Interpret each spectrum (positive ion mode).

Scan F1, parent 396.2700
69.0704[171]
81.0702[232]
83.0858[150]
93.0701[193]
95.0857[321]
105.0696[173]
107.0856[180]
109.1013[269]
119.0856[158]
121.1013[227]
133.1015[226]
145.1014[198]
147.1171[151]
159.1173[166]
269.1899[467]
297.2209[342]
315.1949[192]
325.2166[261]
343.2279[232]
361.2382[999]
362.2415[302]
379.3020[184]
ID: By mass alone: 159.1173 C12H15+, 147.1171 C11H15+, 145.1014 C11H13+, 133.1015 C10H13+, 121.1013 C9H13+, 119.0856 C9H11+, 109.1013 C8H13+, 107.0856 C8H11+, 105.0696 C8H9+, 95.0857 C7H11+, 93.0701 C7H9+, 83.0858 C6H11+, 81.0702 C6H9+, 69.0704 C5H9+. tR 3.7 min.

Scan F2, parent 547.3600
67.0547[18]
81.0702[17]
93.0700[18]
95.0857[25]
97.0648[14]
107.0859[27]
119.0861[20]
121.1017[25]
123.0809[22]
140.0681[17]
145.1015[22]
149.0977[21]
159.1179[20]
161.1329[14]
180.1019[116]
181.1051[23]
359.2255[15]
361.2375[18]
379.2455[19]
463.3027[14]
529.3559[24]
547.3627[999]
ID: By mass alone: 161.1329 C12H17+, 159.1179 C12H15+, 145.1015 C11H13+, 121.1017 C9H13+, 119.0861 C9H11+, 107.0859 C8H11+, 95.0857 C7H11+, 93.0700 C7H9+, 81.0702 C6H9+, 67.0547 C5H7+. tR 3.7 min.

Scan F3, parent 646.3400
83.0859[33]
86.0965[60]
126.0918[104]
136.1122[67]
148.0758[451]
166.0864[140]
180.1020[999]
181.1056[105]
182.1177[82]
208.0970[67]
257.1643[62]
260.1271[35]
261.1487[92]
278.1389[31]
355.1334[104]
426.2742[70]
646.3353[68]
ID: By mass alone: 136.1122 C9H14N+, 86.0965 C5H12N+. tR 3.7 min.

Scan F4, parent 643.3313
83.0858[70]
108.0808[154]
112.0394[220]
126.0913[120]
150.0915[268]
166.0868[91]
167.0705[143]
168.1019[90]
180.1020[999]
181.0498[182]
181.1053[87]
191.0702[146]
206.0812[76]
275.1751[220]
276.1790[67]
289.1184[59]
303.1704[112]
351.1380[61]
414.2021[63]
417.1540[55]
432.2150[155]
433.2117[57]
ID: Best ion formula, uncertain: C33H47N4O9+. Another ion of the same compound would help confirm this. tR 3.8 min.
Assigned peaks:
83.0858 = C6H11+
108.0808 = C7H10N+
112.0394 = C5H6NO2+
126.0913 = C7H12NO+
150.0915 = C9H12NO+
166.0868 = C9H12NO2+
167.0705 = C9H11O3+
168.1019 = C9H14NO2+
180.1020 = C10H14NO2+
191.0702 = C11H11O3+
206.0812 = C11H12NO3+
275.1751 = C16H23N2O2+
289.1184 = C15H17N2O4+
303.1704 = C17H23N2O3+
414.2021 = C22H28N3O5+
417.1540 = C22H25O8+

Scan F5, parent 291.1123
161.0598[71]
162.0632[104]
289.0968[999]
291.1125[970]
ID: Candidate ion formulas, none certain: C10H19N4O4S+ 0.09. tR 3.8 min.

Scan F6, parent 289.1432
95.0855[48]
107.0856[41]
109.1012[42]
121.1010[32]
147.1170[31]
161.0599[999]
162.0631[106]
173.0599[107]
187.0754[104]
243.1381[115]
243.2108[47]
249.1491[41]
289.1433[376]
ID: [M+H]+ of C17H20O4; best candidate, uncertain: CC1(C(=O)O)CCCC2(C)c3ccc(O)cc3C(=O)CC12. Likely class: Prenol lipids. tR 3.8 min.
Candidates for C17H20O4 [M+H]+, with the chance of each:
CC1(C(=O)O)CCCC2(C)c3ccc(O)cc3C(=O)CC12: 63%
CC1(C(=O)O)CCCC2(C)c3cc(O)ccc3C(=O)CC12 (in silico): 3%
other: 34%
Assigned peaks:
95.0855 = C7H11+
107.0856 = C8H11+
109.1012 = C8H13+
161.0599 = C10H9O2+
173.0599 = C11H9O2+
187.0754 = C12H11O2+
243.1381 = C16H19O2+ (loss of CH2O2)
289.1433 = C17H21O4+ (precursor)

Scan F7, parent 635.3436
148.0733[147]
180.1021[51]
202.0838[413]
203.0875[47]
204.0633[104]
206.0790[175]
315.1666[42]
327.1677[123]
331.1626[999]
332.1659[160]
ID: Ion C33H48N4NaO7+, likely [M+Na]+ of C33H48N4O7; structure open. Likely class: Tetrapyrroles and derivatives. Another ion of the same compound would help confirm this. tR 3.8 min.
Assigned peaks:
148.0733 = C7H11NNaO+
180.1021 = C10H14NO2+
204.0633 = C9H11NNaO3+
206.0790 = C9H13NNaO3+

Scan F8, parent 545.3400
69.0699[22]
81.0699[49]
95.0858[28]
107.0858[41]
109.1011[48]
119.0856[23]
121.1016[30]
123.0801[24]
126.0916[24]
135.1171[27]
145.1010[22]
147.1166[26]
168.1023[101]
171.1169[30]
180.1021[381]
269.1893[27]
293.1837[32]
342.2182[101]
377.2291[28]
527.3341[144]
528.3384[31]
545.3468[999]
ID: By mass alone: 171.1169 C13H15+, 147.1166 C11H15+, 145.1010 C11H13+, 135.1171 C10H15+, 121.1016 C9H13+, 119.0856 C9H11+, 109.1011 C8H13+, 107.0858 C8H11+, 95.0858 C7H11+, 81.0699 C6H9+, 69.0699 C5H9+. tR 3.8 min.

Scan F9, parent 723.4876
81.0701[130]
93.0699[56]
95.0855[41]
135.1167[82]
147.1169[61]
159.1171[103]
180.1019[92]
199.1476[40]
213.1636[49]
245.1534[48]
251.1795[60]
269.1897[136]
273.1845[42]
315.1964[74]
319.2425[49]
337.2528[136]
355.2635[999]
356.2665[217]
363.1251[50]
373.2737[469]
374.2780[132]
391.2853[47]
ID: By mass alone: 159.1171 C12H15+, 147.1169 C11H15+, 135.1167 C10H15+, 93.0699 C7H9+, 81.0701 C6H9+. tR 3.8 min.

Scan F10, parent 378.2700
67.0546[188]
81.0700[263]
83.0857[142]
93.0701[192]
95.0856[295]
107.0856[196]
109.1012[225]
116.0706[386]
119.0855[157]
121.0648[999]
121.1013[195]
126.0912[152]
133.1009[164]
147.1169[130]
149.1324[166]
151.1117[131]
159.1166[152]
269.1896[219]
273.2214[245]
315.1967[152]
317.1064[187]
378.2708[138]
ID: By mass alone: 159.1166 C12H15+, 149.1324 C11H17+, 147.1169 C11H15+, 133.1009 C10H13+, 121.1013 C9H13+, 119.0855 C9H11+, 116.0706 C5H10NO2+, 109.1012 C8H13+, 107.0856 C8H11+, 95.0856 C7H11+, 93.0701 C7H9+, 83.0857 C6H11+, 81.0700 C6H9+, 67.0546 C5H7+. tR 3.8 min.

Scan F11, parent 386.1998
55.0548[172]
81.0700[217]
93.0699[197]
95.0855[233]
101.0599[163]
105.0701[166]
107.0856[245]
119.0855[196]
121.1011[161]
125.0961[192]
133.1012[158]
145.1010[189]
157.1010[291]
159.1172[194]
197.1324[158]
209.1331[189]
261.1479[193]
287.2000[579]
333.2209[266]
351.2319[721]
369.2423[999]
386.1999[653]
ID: By mass alone: 159.1172 C12H15+, 157.1010 C12H13+, 145.1010 C11H13+, 133.1012 C10H13+, 121.1011 C9H13+, 119.0855 C9H11+, 107.0856 C8H11+, 105.0701 C8H9+, 95.0855 C7H11+, 93.0699 C7H9+, 81.0700 C6H9+, 55.0548 C4H7+. tR 3.8 min.

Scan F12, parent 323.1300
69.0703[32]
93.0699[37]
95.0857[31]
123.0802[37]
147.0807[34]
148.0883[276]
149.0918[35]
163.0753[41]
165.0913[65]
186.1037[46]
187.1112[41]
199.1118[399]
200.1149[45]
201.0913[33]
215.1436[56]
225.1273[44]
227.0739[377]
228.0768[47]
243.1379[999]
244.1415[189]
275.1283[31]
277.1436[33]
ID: Candidate ion formulas, none certain: C17H23O4S+ 0.11. tR 3.8 min.

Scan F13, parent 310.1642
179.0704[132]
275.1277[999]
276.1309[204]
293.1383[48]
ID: Best ion formula, uncertain: C16H24NO5+. tR 3.8 min.
Assigned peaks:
179.0704 = C10H11O3+
275.1277 = C16H19O4+ (loss of H2O + NH3)
293.1383 = C16H21O5+ (loss of NH3)

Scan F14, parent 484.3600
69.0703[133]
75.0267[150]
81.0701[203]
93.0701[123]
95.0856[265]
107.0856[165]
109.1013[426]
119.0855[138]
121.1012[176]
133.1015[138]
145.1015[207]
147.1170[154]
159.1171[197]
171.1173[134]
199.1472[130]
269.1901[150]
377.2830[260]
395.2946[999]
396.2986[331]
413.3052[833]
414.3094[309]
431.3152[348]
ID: Likely CC(CCCC(C)C1CCC2C3C(O)CC4CC(O)C(O)CC4(C)C3CC(O)C12C)C(=O)O or a close isomer (C27H46O6, [M+NH4]+). Likely class: Steroids and steroid derivatives. tR 3.8 min.
Candidates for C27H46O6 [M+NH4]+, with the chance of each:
CC(CCCC(C)C1CCC2C3C(O)CC4CC(O)C(O)CC4(C)C3CC(O)C12C)C(=O)O: 12%
CC(CCCC(C)C1CCC2C3C(O)C(O)C4CC(O)CCC4(C)C3CC(O)C12C)C(=O)O: 8%
other: 80%
Assigned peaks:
69.0703 = C5H9+
81.0701 = C6H9+
93.0701 = C7H9+
95.0856 = C7H11+
107.0856 = C8H11+
109.1013 = C8H13+
119.0855 = C9H11+
121.1012 = C9H13+
133.1015 = C10H13+
145.1015 = C11H13+
147.1170 = C11H15+
159.1171 = C12H15+
171.1173 = C13H15+
199.1472 = C15H19+
395.2946 = C27H39O2+ (loss of H11NO4)
413.3052 = C27H41O3+ (loss of H9NO3)
431.3152 = C27H43O4+ (loss of 2 H2O + NH3)

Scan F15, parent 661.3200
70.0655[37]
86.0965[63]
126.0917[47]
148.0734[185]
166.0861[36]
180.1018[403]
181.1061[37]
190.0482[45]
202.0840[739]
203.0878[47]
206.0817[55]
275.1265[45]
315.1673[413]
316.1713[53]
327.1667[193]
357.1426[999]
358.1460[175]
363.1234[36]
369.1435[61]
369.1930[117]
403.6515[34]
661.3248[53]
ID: Best ion formula, uncertain: C34H46N4NaO8+. Likely class: Tetrapyrroles and derivatives. tR 3.8 min.
Assigned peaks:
86.0965 = C5H12N+
126.0917 = C7H12NO+
148.0734 = C7H11NNaO+
180.1018 = C10H14NO2+
190.0482 = C8H9NNaO3+
202.0840 = C10H13NNaO2+
206.0817 = C11H12NO3+
661.3248 = C34H46N4NaO8+ (precursor)

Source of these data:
Source: Rattus norvegicus
Mass spectrometer: Q Exactive
Preparation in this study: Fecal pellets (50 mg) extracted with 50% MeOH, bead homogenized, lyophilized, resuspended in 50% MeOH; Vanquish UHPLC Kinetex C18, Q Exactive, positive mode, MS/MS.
Material: feces
Title: ONR RatStudy
Tags: Sleep Deprivation
